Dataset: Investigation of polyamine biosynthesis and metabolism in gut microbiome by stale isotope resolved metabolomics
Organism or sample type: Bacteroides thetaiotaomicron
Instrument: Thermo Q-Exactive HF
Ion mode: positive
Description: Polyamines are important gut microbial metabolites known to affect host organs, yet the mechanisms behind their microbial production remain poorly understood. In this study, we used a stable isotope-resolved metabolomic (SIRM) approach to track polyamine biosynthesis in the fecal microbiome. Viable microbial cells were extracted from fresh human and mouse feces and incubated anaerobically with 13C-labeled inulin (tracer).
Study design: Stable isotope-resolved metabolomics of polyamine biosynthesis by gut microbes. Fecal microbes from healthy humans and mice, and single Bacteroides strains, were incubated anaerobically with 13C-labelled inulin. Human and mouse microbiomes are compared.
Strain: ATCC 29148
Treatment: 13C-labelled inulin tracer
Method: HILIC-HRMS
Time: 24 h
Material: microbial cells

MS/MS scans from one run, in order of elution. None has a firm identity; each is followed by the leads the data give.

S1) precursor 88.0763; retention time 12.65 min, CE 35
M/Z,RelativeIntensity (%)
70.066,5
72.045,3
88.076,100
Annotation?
Ion C4H10NO+, likely [M+H]+ of C4H9NO; structure open.
Annotated peaks: 70.066 C4H8N+ (loss of H2O); 72.045 C3H6NO+ (loss of CH4); 88.076 precursor

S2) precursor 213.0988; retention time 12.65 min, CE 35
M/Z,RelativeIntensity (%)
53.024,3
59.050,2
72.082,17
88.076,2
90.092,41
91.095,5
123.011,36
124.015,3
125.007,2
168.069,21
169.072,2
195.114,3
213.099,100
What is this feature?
The ion is C7H18NO4S+. What was isolated is the M+1 isotope of that ion.

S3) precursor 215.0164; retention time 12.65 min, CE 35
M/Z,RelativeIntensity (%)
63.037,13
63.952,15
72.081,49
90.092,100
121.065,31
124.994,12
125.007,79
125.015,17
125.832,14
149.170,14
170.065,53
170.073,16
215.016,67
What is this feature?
The ion is C6H8NaO7+. This ion alone may not settle the call.
